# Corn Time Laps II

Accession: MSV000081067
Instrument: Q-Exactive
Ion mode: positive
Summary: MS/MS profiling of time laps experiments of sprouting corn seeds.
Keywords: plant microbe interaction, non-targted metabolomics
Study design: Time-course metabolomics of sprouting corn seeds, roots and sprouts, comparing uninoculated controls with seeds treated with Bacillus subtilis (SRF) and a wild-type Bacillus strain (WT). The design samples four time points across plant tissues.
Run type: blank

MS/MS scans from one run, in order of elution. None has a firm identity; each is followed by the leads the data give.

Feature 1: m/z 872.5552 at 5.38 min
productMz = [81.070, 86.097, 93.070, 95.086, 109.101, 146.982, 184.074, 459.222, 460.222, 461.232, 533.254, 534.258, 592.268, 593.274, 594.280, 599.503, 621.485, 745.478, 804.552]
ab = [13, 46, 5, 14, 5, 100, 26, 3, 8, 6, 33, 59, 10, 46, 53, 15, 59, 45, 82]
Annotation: Small ions: 109.101 C8H13+, 95.086 C7H11+, 93.070 C7H9+, 86.097 C5H12N+, 81.070 C6H9+.

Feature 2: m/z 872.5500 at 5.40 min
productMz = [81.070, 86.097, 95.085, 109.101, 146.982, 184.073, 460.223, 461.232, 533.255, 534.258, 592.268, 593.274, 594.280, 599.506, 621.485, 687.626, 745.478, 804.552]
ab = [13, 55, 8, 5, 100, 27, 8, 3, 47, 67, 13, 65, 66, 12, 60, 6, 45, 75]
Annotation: Small ions: 109.101 C8H13+, 95.085 C7H11+, 86.097 C5H12N+, 81.070 C6H9+.

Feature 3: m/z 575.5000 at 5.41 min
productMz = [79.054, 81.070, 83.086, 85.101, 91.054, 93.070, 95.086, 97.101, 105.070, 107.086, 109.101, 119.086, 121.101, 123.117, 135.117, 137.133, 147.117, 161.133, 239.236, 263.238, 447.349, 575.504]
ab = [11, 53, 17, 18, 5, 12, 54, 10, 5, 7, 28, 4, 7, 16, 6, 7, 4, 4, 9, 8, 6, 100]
assignment = ["C6H7+", "C6H9+", "C6H11+", "C6H13+", "C7H7+", "C7H9+", "C7H11+", "C7H13+", "C8H9+", "C8H11+", "C8H13+", "C9H11+", "C9H13+", "C9H15+", "C10H15+", "C10H17+", "C11H15+", "C12H17+", "C16H31O+", "C18H31O+", "C28H47O4+", "C37H67O4+ (precursor)"]
Annotation: Ion formula probably C37H67O4+. The call may need more than this one scan. (p = 0.54)
